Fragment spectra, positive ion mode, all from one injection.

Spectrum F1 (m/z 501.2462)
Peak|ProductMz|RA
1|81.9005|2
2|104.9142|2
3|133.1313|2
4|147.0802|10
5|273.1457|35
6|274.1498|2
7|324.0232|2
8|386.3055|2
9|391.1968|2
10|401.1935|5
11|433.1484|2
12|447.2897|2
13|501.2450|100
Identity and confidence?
Unassigned. Eluted at 4.6 min.

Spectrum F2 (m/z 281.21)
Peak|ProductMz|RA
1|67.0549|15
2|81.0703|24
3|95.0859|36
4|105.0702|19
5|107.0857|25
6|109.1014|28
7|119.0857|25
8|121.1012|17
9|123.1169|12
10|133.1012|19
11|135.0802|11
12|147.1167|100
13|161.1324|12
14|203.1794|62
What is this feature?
Low-mass fragments fit 147.1167 C11H15+, 109.1014 C8H13+, 95.0859 C7H11+. Eluted at 4.9 min.

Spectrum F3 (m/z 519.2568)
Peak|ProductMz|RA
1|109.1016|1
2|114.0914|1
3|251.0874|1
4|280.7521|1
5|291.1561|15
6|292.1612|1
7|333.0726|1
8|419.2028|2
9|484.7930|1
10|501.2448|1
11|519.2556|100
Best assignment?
No confident match or formula. Eluted at 5.0 min.

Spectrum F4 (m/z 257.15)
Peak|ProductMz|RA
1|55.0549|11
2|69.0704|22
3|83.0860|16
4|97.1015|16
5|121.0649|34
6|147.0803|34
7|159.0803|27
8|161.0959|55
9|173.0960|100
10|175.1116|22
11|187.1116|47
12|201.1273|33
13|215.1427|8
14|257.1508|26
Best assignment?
Low-mass fragments fit 121.0649 C8H9O+, 83.0860 C6H11+, 69.0704 C5H9+. Eluted at 4.7 min.

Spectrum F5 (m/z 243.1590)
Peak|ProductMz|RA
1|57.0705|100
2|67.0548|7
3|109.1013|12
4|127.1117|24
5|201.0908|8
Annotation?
Low-mass fragments fit 127.1117 C8H15O+, 109.1013 C8H13+, 57.0705 C4H9+. Eluted at 4.6 min.

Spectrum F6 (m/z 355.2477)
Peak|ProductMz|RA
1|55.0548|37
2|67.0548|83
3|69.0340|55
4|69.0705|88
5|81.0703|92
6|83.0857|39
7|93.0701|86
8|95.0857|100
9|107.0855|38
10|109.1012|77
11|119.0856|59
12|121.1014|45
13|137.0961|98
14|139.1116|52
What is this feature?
Low-mass fragments fit 95.0857 C7H11+, 81.0703 C6H9+, 69.0705 C5H9+. Eluted at 4.5 min.

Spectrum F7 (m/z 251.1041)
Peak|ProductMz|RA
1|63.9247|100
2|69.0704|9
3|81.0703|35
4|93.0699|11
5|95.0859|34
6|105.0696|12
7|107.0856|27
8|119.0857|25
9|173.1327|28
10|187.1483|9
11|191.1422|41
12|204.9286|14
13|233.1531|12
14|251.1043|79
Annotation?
Low-mass fragments fit 107.0856 C8H11+, 95.0859 C7H11+, 81.0703 C6H9+. Eluted at 4.6 min.

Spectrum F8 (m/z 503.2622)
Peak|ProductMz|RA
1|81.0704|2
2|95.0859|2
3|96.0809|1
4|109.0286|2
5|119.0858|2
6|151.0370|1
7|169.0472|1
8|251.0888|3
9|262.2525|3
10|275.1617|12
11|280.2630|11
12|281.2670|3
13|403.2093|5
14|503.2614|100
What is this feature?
Low-mass fragments fit 109.0286 C6H5O2+, 95.0859 C7H11+, 81.0704 C6H9+. Eluted at 4.8 min.

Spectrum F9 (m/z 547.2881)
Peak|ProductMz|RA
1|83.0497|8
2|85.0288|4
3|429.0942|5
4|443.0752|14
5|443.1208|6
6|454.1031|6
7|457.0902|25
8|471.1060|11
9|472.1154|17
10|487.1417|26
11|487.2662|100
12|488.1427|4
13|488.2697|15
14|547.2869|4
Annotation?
Low-mass fragments fit 83.0497 C5H7O+. Eluted at 4.9 min.

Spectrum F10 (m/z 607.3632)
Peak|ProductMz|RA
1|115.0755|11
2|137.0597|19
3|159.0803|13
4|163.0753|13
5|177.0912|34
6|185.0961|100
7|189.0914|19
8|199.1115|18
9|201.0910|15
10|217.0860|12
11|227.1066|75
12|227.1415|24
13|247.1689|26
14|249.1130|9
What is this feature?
Low-mass fragments fit 115.0755 C6H11O2+. Eluted at 4.9 min.

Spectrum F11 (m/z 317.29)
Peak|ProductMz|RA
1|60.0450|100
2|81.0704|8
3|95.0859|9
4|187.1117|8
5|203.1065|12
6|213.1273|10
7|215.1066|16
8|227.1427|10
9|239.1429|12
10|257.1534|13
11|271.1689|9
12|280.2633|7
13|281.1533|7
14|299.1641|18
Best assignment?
Low-mass fragments fit 95.0859 C7H11+, 81.0704 C6H9+, 60.0450 C2H6NO+. Eluted at 4.7 min.

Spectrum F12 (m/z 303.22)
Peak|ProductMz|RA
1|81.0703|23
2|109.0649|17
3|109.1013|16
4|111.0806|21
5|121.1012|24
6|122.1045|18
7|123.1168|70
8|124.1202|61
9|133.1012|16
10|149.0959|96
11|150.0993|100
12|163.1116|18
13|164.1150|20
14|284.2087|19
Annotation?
Low-mass fragments fit 123.1168 C9H15+, 111.0806 C7H11O+, 81.0703 C6H9+. Eluted at 4.7 min.

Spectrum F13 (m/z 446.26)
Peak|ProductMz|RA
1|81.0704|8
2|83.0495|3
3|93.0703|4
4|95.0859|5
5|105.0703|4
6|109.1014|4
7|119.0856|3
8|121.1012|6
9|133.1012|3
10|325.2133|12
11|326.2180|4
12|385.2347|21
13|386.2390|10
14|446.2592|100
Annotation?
Likely formula C24H38O6 ([M+Na]+, ion C24H38NaO6+). Likely class: Prenol lipids. The selected precursor is its M+1 isotope peak. Estimated probability 0.93. Eluted at 5.1 min.

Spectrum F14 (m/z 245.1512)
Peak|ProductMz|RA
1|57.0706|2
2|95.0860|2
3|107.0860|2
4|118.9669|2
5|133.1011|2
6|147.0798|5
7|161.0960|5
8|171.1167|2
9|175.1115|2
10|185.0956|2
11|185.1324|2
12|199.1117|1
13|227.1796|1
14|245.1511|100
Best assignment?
Low-mass fragments fit 171.1167 C13H15+, 133.1011 C10H13+, 107.0860 C8H11+. Eluted at 5.0 min.

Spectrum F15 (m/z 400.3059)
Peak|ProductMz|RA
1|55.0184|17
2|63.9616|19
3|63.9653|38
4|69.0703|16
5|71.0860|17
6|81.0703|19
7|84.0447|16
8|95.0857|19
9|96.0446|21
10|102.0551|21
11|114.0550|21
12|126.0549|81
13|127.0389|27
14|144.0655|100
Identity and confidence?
Low-mass fragments fit 144.0655 C6H10NO3+, 126.0549 C6H8NO2+, 96.0446 C5H6NO+. Eluted at 5.1 min.

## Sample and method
Sample origin: Euphorbiaceae
MS platform: Q-Exactive Plus
Study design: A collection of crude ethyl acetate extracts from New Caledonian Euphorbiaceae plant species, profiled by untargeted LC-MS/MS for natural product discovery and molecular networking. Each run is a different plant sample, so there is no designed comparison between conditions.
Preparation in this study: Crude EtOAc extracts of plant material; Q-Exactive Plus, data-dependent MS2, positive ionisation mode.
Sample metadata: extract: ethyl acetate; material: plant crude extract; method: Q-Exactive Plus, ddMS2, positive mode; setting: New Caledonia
Study: New Caledonian Euphorbiaceae part1
Keywords: euphorbiaceae, new-caledonia
